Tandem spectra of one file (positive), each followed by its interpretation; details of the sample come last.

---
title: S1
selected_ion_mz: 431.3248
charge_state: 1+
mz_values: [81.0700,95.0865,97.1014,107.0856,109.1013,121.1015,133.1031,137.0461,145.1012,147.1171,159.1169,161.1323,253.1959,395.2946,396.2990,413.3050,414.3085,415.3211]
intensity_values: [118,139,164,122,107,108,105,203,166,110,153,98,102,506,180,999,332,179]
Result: Low-mass fragments fit 161.1323 C12H17+, 159.1169 C12H15+, 147.1171 C11H15+, 145.1012 C11H13+, 121.1015 C9H13+, 109.1013 C8H13+, 107.0856 C8H11+, 97.1014 C7H13+, 81.0700 C6H9+. Eluted at 269 s.

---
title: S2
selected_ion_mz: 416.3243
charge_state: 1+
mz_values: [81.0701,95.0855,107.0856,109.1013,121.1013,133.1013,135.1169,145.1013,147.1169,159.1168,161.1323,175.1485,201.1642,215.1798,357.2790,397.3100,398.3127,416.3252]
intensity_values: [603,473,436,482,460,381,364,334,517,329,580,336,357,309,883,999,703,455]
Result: C27H43O3+; most likely C27H42O3 as [M+H]+. No structure assigned. Class: Steroids and steroid derivatives. What was isolated is the M+1 isotope of that ion. Eluted at 272 s.

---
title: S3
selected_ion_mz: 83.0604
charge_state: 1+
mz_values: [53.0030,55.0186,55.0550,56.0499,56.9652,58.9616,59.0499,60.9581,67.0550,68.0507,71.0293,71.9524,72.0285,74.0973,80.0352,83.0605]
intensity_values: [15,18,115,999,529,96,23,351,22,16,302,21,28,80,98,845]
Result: Tentatively Fomepizole, Cc1cn[nH]c1 (C4H6N2, [M+H]+). Eluted at 272 s.

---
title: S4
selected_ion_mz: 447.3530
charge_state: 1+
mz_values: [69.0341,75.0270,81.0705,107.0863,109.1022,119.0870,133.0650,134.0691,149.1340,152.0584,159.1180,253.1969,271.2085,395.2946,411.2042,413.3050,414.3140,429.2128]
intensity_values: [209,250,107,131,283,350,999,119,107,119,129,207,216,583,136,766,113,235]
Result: Low-mass fragments fit 107.0863 C8H11+, 81.0705 C6H9+, 69.0341 C4H5O+. Eluted at 271 s.

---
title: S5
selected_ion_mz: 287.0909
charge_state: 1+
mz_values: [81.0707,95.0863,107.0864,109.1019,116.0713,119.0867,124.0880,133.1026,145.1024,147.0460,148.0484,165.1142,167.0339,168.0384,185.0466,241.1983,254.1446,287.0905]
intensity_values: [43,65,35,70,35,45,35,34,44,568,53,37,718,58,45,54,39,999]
assignment: ["C6H9+",null,"C8H11+ (C8H4O5 lost)",null,null,null,null,null,null,null,null,null,"C8H7O4+ (C8H8O lost)",null,null,null,null,"C16H15O5+ precursor"]
Result: C16H15O5+; most likely C16H14O5 as [M+H]+. No structure assigned. This scan alone may not settle the call. Eluted at 269 s.
Ranked candidates for C16H14O5 [M+H]+: 0.25 Sakuranetin, COc1cc(O)c2c(c1)OC(c1ccc(O)cc1)CC2=O | 0.03 Poriol, Cc1c(O)cc2c(c1O)C(=O)CC(c1ccc(O)cc1)O2 | 0.72 something else

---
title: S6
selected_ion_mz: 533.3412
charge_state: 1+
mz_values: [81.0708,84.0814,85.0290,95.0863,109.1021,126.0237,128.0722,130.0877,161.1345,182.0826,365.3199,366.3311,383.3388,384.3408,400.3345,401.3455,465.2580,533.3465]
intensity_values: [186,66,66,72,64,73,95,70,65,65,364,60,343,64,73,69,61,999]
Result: Low-mass fragments fit 109.1021 C8H13+, 95.0863 C7H11+, 85.0290 C4H5O2+, 84.0814 C5H10N+, 81.0708 C6H9+. Eluted at 271 s.

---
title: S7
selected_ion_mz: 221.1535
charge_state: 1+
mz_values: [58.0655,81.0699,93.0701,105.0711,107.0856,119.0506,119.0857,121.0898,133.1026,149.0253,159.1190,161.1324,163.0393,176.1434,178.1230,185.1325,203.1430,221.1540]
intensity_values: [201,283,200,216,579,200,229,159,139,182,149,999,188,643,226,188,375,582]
assignment: [null,"C6H9+ (C8H12O2 lost)","C7H9+ (C7H12O2 lost)",null,"C8H11+ (C6H10O2 lost)",null,"C9H11+ (C5H10O2 lost)",null,null,null,null,"C12H17+ (C2H4O2 lost)",null,null,null,"C14H17+ (2 H2O lost)","C14H19O+ (H2O lost)","C14H21O2+ precursor"]
Result: C14H21O2+; most likely C14H20O2 as [M+H]+. No structure assigned. Eluted at 273 s.

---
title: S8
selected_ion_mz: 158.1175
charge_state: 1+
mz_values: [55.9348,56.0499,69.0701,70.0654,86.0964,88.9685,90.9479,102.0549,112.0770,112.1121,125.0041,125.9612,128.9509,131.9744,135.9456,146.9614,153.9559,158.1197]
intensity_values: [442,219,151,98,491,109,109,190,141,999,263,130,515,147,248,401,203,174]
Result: C8H16NO2+; most likely C8H15NO2 as [M+H]+. No structure assigned. Much of the strong signal is not assigned to this ion. Eluted at 268 s.

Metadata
Species: Mus musculus
Acquired on: Q-Exactive
Preparation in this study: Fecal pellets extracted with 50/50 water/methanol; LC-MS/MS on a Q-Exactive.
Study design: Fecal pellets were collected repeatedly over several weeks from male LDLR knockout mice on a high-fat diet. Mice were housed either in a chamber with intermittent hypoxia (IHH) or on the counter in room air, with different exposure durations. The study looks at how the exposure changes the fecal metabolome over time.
Setting: On counter
Treatment: room air control
Medium: high-fat diet
Dose: 8 weeks
Cage: 4
Time: collection 14
Extract: 50/50 water/methanol
Genotype: LDLR knockout
Latitude and longitude as deposited: 32.84 N, 117.26 W
Material: feces
Title: Mouse Fecal Metabolites
